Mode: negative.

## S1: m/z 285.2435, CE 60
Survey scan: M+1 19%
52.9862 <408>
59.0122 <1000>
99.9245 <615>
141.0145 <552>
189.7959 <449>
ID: Best ion formula, uncertain: C17H33O3-. Some main peaks are unassigned, so the spectrum may be mixed. Elutes at 9.7 min.

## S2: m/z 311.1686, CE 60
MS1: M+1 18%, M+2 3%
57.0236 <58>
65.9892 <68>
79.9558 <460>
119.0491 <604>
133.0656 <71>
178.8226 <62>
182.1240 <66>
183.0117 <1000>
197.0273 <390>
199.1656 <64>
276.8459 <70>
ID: Best ion formula, uncertain: C17H27O3S-. The call may need more than this one scan. Elutes at 10.3 min.

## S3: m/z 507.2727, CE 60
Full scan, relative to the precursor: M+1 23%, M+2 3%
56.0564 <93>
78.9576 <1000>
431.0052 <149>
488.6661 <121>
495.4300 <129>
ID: Best ion formula, uncertain: C24H44O9P-. Elutes at 10.7 min.

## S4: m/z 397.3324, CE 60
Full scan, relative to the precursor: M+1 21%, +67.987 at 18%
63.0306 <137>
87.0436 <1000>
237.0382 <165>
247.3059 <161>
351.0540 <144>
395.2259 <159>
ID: Ion C24H45O4-, likely [M-H]- of C24H46O4; structure open. Some main peaks are unassigned, so the spectrum may be mixed. Elutes at 10.9 min.

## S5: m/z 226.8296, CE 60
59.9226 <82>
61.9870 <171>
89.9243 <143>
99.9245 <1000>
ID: Likely inorganic or metal-containing ion. Elutes at 11.2 min.

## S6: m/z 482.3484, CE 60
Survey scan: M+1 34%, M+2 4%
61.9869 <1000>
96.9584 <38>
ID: Best ion formula, uncertain: C27H48NO6-. This scan alone may not settle the call. Elutes at 11.2 min.

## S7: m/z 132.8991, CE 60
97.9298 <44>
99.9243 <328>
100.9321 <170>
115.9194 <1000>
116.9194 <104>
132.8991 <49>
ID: Likely inorganic or metal-containing ion. The spectrum may be mixed. Elutes at 12.9 min.

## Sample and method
Acquired on: Thermo Q Exactive Orbitrap
This injection: run type: pooled QC; material: Feces; chromatography: Reversed phase; ACQUITY UPLC HSS T3 (100 x 2.1mm, 1.8um); duration: 2 weeks
Project: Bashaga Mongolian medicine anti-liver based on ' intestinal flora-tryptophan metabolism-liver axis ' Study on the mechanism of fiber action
